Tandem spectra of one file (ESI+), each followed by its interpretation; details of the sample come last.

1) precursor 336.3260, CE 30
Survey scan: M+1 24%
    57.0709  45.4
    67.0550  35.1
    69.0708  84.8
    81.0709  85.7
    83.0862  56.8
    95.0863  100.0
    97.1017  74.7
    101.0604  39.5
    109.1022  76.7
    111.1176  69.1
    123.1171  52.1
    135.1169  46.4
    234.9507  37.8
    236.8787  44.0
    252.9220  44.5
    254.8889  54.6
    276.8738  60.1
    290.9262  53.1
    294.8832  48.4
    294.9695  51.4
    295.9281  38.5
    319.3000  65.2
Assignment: Losses from the precursor: NH3 to 319.3000. Tentative composition C22H42NO+. Eluted at 24.0 min.

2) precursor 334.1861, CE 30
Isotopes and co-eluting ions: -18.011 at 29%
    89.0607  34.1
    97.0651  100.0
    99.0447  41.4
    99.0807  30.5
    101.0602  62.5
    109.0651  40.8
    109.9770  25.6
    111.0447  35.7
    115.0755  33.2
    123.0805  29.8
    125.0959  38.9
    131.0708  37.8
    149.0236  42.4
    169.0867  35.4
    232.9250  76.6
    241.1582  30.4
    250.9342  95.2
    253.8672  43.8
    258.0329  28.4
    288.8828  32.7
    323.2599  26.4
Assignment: Tentative composition C15H28NO7+. The call may need more than this one scan. Eluted at 24.0 min.

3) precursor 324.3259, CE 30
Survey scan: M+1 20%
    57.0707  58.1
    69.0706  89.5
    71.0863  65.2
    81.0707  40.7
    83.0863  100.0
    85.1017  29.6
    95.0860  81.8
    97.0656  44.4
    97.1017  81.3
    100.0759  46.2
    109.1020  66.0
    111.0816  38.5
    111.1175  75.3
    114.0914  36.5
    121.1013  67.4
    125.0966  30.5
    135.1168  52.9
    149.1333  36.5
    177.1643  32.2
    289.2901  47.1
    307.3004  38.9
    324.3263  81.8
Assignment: Losses from the precursor: NH3 to 307.3004, H2O + NH3 to 289.2901. Likely the lipid FA 21:1 amide (C21H41NO, [M+H]+). Eluted at 24.1 min.

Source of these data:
Species named by the depositors: Reticulitermes speratus
MS platform: Q Exactive
This injection: tissue: Queen food; isolate: QF_MT552; organism: Reticulitermes speratus
